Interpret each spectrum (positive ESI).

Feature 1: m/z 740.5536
strong (>30%): 146.9817 [C2H5NaO4P+] 86.0965 [C5H12N+]
medium (5-30%): 57.0707 [C4H9+] 71.0863 [C5H11+] 184.0762 [C12H10NO+] 681.4979 95.0864 [C7H11+] 683.5019 81.0705 [C6H9+] 69.0343 [C4H5O+] 279.2700 [C19H35O+] 85.1018 [C6H13+] 83.0861 [C6H11+] 107.0861 [C8H11+]
Ion C40H80NNaO7P+, likely [M+Na]+ of C40H80NO7P; structure open. Likely class: Glycerophospholipids. Confidence 0.88. RT 6.8 min.

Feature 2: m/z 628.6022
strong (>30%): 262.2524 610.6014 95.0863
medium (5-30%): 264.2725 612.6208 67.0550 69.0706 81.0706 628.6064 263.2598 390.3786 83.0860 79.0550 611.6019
Fragments with one fitting formula: 95.0863 C7H11+, 83.0860 C6H11+, 81.0706 C6H9+, 79.0550 C6H7+, 69.0706 C5H9+, 67.0550 C5H7+. RT 6.9 min.

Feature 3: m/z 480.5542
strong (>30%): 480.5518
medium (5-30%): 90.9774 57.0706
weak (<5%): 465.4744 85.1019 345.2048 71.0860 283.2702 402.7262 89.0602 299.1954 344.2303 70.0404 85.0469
Fragments with one fitting formula: 89.0602 C4H9O2+, 85.1019 C6H13+, 71.0860 C5H11+, 57.0706 C4H9+. Often a marker: 89.0602 (polyethylene glycol unit); isomers are possible. RT 7.0 min.

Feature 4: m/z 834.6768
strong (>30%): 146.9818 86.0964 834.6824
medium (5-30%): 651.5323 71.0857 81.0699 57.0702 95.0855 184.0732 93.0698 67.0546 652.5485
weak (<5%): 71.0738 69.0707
Tentative composition C48H93NNaO8+. This ion alone may not settle the call. Some main peaks are unassigned, so the spectrum may be mixed. RT 7.2 min.

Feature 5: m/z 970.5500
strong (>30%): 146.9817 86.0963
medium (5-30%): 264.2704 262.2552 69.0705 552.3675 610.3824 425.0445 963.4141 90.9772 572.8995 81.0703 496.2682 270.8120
Fragments with one fitting formula: 86.0963 C5H12N+, 81.0703 C6H9+, 69.0705 C5H9+. Often a marker: 86.0963 (leucine or isoleucine immonium); isomers are possible. RT 7.2 min.

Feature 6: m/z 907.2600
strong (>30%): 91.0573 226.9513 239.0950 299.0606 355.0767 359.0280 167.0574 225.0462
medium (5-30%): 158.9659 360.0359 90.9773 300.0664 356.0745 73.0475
No confident match or formula. RT 7.4 min.

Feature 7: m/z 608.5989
strong (>30%): 236.2369 [C16H30N+] 250.2524 [C17H32N+]
medium (5-30%): 264.2677 [C18H34N+] 237.2407 254.2512 251.2593 224.2387 [C15H30N+] 591.6028
weak (<5%): 82.0658 [C5H8N+] 590.5955
Tentatively the lipid Cer 39:1;O2 (C39H77NO3, [M+H]+). Confidence 0.65. RT 7.5 min.

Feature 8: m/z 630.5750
strong (>30%): 630.5787 [C39H77NNaO3+ (precursor)]
medium (5-30%): 612.6182 69.0705 [C5H9+] 83.0858 [C6H11+] 264.2701 [C18H34N+] 81.0706 [C6H9+] 79.0549 [C6H7+] 613.6146 93.0705 [C7H9+] 95.0863 [C7H11+] 90.9772 153.9437 392.3945 55.0549 [C4H7+]
Tentative composition C39H77NNaO3+. This ion alone may not settle the call. Confidence 0.82. RT 7.5 min.

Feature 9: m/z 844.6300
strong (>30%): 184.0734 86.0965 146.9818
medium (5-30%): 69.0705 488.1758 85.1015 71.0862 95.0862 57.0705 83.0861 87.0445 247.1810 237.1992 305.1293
Fragments with one fitting formula: 95.0862 C7H11+, 87.0445 C4H7O2+, 86.0965 C5H12N+, 85.1015 C6H13+, 83.0861 C6H11+, 71.0862 C5H11+, 69.0705 C5H9+, 57.0705 C4H9+. RT 7.5 min.

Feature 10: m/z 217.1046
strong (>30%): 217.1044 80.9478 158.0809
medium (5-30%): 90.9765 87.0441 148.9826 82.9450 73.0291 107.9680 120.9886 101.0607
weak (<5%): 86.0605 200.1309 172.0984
Reads as inorganic or metal-containing ion. This scan alone may not settle the call. Confidence 0.75. RT 7.6 min.

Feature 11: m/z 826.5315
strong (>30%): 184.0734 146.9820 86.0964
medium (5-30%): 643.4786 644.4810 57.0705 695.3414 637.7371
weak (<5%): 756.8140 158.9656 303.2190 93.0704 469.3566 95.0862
Fragments with one fitting formula: 86.0964 C5H12N+, 57.0705 C4H9+. RT 7.6 min.

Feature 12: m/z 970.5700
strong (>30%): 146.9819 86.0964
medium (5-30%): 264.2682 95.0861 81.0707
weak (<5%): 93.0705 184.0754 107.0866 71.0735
Fragments with one fitting formula: 95.0861 C7H11+, 86.0964 C5H12N+, 81.0707 C6H9+. RT 7.6 min.

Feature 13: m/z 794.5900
strong (>30%): 184.0734 [C5H15NO4P+] 146.9818 86.0964 [C5H12N+]
medium (5-30%): 612.5662 57.0703 [C4H9+]
weak (<5%): 95.0855 [C7H11+] 81.0699 [C6H9+]
Tentatively the lipid PC O-34:1;O3 (C42H84NO10P, [M+H]+). Confidence 0.65. RT 7.7 min.

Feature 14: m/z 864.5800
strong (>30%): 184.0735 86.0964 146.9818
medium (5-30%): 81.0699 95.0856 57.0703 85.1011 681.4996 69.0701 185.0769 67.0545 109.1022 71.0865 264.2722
Fragments with one fitting formula: 95.0856 C7H11+, 86.0964 C5H12N+, 85.1011 C6H13+, 81.0699 C6H9+, 71.0865 C5H11+, 69.0701 C5H9+, 67.0545 C5H7+, 57.0703 C4H9+. RT 7.7 min.

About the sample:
Species: Homo sapiens
Acquired on: Q Exactive
Preparation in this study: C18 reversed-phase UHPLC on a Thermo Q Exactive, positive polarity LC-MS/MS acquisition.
Method: C18 RP-UHPLC, positive mode, Q Exactive
Material: blood plasma
Title: ONR HumanStudy
Accession: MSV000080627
